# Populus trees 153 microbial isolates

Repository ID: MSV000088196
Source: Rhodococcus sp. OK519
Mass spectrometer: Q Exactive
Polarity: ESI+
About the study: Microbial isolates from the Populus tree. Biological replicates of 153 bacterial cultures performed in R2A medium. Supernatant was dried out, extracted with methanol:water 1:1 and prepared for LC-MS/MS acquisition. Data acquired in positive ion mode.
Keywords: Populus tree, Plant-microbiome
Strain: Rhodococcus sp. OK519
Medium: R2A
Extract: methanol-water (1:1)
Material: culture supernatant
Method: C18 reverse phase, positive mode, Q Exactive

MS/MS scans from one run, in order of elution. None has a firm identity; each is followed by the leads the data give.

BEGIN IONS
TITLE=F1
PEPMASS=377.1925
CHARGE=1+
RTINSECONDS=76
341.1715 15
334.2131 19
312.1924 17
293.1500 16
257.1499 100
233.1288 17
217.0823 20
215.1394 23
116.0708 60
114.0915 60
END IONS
Ion C16H29N2O8+, likely [M+H]+ of C16H28N2O8; structure open. A better scan would help confirm this.
Peaks:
  114.0915: C6H12NO+
  116.0708: C5H10NO2+
  215.1394: C10H19N2O3+ loss of C6H10O5
  217.0823: C8H13N2O5+ loss of C8H16O3
  233.1288: C13H17N2O2+ loss of C3H12O6
  257.1499: C12H21N2O4+ loss of C4H8O4
  293.1500: C15H21N2O4+ loss of CH8O4
  341.1715: C16H25N2O6+ loss of 2 H2O

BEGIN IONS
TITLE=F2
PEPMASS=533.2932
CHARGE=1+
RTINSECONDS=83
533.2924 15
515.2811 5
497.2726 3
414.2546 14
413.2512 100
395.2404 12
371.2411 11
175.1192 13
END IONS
Neutral losses: C6H10O5 to 371.2411.

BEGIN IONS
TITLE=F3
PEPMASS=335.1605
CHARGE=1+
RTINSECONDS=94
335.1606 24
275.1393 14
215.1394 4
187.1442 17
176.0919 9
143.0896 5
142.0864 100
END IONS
Best ion formula, uncertain: C17H23N2O5+. This ion alone may not settle the call.
Peaks:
  142.0864: C7H12NO2+ loss of C10H11NO3
  176.0919: C7H14NO4+ loss of C10H9NO
  187.1442: C9H19N2O2+ loss of C8H4O3
  215.1394: C10H19N2O3+ loss of C7H4O2
  275.1393: C15H19N2O3+ loss of C2H4O2
  335.1606: C17H23N2O5+ precursor

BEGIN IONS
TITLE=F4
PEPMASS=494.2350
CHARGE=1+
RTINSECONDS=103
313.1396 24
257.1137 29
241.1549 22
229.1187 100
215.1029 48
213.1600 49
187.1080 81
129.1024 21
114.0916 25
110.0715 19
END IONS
By mass alone: 129.1024 C6H13N2O+, 114.0916 C6H12NO+, 110.0715 C5H8N3+. Candidate ion formulas, none certain: C20H36N3O11+ (100% of fragment height).

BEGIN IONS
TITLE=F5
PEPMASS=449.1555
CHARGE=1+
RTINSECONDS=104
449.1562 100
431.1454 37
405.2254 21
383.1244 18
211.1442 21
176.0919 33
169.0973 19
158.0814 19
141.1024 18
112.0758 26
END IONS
Neutral losses: H2O to 431.1454. By mass alone: 169.0973 C8H13N2O2+, 158.0814 C7H12NO3+, 141.1024 C7H13N2O+, 112.0758 C6H10NO+.

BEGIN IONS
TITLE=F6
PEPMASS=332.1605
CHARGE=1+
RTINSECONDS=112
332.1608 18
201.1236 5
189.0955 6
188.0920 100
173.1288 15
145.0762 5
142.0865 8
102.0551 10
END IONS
Best ion formula, uncertain: C17H22N3O4+.
Peaks:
  102.0551: C4H8NO2+
  142.0865: C7H12NO2+ loss of C10H10N2O2
  145.0762: C9H9N2+ loss of C8H13NO4
  173.1288: C8H17N2O2+ loss of C9H5NO2
  188.0920: C8H14NO4+ loss of C9H8N2
  201.1236: C9H17N2O3+ loss of C8H5NO
  332.1608: C17H22N3O4+ precursor

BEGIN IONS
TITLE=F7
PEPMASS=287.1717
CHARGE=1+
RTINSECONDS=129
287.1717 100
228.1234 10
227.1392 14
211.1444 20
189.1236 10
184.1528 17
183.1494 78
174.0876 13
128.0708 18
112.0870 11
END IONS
Best ion formula, uncertain: C12H23N4O4+.
Peaks:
  112.0870: C5H10N3+ loss of C7H13NO4
  128.0708: C6H10NO2+ loss of C6H13N3O2
  174.0876: C6H12N3O3+ loss of C6H11NO
  183.1494: C10H19N2O+ loss of C2H4N2O3
  189.1236: C8H17N2O3+ loss of C4H6N2O
  211.1444: C11H19N2O2+ loss of CH4N2O2
  227.1392: C11H19N2O3+ loss of CH4N2O
  228.1234: C11H18NO4+ loss of CH5N3
  287.1717: C12H23N4O4+ precursor

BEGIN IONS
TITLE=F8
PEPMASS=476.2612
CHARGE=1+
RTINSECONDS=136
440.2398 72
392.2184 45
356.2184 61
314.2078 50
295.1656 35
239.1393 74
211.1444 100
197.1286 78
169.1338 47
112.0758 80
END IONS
Best ion formula, uncertain: C22H34N7O5+.
Peaks:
  112.0758: C6H10NO+
  169.1338: C9H17N2O+
  197.1286: C10H17N2O2+
  211.1444: C11H19N2O2+
  239.1393: C12H19N2O3+
  314.2078: C15H28N3O4+ loss of C7H6N4O
  440.2398: C22H30N7O3+ loss of 2 H2O

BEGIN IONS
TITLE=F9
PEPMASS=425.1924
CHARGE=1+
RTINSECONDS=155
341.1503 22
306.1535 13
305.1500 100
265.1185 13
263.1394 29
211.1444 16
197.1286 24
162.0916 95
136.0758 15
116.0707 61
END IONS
Ion C20H29N2O8+, likely [M+H]+ of C20H28N2O8; structure open.
Peaks:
  116.0707: C5H10NO2+
  136.0758: C8H10NO+
  162.0916: C10H12NO+
  197.1286: C10H17N2O2+
  211.1444: C11H19N2O2+
  263.1394: C14H19N2O3+ loss of C6H10O5
  265.1185: C13H17N2O4+ loss of C7H12O4
  305.1500: C16H21N2O4+ loss of C4H8O4
  341.1503: C19H21N2O4+ loss of CH8O4

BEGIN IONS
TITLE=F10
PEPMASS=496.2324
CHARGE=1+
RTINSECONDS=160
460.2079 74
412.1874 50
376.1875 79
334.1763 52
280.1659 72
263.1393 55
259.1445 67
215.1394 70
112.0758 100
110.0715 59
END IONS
By mass alone: 112.0758 C6H10NO+, 110.0715 C5H8N3+.

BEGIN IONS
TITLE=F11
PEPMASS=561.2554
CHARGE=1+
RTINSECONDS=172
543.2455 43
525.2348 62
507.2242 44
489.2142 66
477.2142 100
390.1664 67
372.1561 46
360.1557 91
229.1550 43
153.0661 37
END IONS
Neutral losses: H2O to 543.2455, 2 H2O to 525.2348, 3 H2O to 507.2242. Candidate ion formulas, none certain: C27H37N4O9+ (100% of fragment height). If right, neutral C27H36N4O9, [M+H]+. Assuming C27H37N4O9+: peaks explained: 543.2455 C27H35N4O8+, 525.2348 C27H33N4O7+, 507.2242 C27H31N4O6+, 390.1664 C19H24N3O6+, 372.1561 C19H22N3O5+, 360.1557 C18H22N3O5+, 229.1550 C11H21N2O3+, 153.0661 C7H9N2O2+.

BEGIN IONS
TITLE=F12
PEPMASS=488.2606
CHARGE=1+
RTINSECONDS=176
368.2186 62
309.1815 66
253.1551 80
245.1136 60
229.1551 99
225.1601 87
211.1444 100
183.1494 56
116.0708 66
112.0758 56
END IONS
Ion C22H38N3O9+, likely [M+H]+ of C22H37N3O9; structure open.
Peaks:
  112.0758: C6H10NO+
  116.0708: C5H10NO2+
  183.1494: C10H19N2O+
  211.1444: C11H19N2O2+
  225.1601: C12H21N2O2+
  229.1551: C11H21N2O3+
  245.1136: C10H17N2O5+
  253.1551: C13H21N2O3+
  309.1815: C16H25N2O4+ loss of C6H13NO5
  368.2186: C18H30N3O5+ loss of C4H8O4

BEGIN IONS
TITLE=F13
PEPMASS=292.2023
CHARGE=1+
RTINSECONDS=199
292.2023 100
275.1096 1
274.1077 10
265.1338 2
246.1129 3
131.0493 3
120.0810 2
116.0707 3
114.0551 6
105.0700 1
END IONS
By mass alone: 116.0707 C5H10NO2+, 114.0551 C5H8NO2+, 105.0700 C8H9+.

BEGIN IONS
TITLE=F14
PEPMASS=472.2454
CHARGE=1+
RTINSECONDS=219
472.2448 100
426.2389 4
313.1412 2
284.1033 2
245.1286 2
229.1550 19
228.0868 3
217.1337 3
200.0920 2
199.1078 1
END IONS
Best ion formula, uncertain: C25H34N3O6+.
Peaks:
  199.1078: C9H15N2O3+
  200.0920: C9H14NO4+
  217.1337: C13H17N2O+
  228.0868: C10H14NO5+
  229.1550: C11H21N2O3+
  245.1286: C14H17N2O2+
  284.1033: C15H14N3O3+ loss of C10H20O3
  426.2389: C24H32N3O4+ loss of CH2O2
  472.2448: C25H34N3O6+ precursor

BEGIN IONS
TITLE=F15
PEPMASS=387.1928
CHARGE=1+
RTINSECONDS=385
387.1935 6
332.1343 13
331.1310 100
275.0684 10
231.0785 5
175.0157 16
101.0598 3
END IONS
Neutral losses: C4H8 to 331.1310. Candidate ion formulas, none certain: C19H32O6P+ (86% of fragment height).
